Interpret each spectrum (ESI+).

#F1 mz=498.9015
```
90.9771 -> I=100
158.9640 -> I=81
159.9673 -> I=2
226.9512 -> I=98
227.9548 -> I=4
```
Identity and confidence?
Probably not a sample metabolite as such: salt cluster ion, C7H3O10F6Na6+. Estimated probability 0.96. tR 650 s.

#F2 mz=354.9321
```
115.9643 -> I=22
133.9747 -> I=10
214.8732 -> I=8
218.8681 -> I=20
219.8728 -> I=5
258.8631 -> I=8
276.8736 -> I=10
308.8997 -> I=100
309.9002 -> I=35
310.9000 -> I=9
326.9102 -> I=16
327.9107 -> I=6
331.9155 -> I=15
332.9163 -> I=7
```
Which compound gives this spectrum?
Likely inorganic or metal-containing ion. Estimated probability 0.80. tR 654 s.

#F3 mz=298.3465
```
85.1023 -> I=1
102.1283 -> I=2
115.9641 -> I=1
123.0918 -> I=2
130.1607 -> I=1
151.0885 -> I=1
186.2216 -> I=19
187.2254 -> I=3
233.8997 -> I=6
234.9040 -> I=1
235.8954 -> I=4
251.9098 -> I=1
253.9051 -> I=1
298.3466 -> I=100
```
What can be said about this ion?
Tentative composition C20H44N+. Estimated probability 0.84. tR 655 s.
Annotated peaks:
298.3466 C20H44N+ (precursor)
186.2216 C12H28N+
102.1283 C6H16N+

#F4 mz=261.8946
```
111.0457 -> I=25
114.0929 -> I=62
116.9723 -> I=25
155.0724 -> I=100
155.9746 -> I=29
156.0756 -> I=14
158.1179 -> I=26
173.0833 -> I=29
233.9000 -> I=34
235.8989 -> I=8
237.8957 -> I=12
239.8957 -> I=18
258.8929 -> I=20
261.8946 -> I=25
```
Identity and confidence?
Likely inorganic or metal-containing ion. This scan alone may not settle the call. Estimated probability 0.78. tR 654 s.

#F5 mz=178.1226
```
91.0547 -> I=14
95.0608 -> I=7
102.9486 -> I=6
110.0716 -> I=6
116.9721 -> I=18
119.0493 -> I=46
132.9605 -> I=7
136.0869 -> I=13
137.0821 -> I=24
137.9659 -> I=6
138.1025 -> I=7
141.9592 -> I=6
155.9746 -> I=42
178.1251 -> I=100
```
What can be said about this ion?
Precursor loses C3H9N to 119.0493. By mass alone: 91.0547 C7H7+. Possible markers: 91.0547 (benzyl or tropylium). tR 652 s.

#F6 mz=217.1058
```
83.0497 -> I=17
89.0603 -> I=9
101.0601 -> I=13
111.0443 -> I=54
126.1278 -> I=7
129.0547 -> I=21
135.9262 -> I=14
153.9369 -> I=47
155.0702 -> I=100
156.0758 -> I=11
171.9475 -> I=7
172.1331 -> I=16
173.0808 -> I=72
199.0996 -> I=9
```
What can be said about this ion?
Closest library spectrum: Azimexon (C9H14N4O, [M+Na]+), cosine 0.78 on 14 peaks; too weak to name it. By mass alone: 89.0603 C4H9O2+. tR 654 s.

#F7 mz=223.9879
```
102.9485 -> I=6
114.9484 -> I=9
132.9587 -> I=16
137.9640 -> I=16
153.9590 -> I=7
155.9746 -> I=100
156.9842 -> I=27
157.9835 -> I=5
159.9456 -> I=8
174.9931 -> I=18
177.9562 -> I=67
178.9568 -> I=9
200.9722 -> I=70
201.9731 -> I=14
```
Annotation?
Likely inorganic or metal-containing ion. Estimated probability 0.80. tR 652 s.

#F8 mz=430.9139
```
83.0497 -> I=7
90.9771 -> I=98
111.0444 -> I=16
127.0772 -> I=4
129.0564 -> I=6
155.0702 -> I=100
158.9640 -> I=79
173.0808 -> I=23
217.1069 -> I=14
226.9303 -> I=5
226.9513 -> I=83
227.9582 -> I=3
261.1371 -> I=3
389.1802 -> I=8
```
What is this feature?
Probably not a sample metabolite as such: salt cluster ion, C6H6O12Na7+. Estimated probability 0.83. tR 651 s.

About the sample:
Sample origin: Homo sapiens
Instrument: Q Exactive
Preparation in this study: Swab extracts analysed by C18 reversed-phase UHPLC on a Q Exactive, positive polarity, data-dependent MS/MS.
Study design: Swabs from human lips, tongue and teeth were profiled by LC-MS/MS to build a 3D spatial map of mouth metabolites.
Method: C18 RP-UHPLC, Q Exactive, positive mode
Material: mouth swab
Project: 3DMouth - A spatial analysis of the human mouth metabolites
Keywords: Human, Swab, Mouth, Teeth
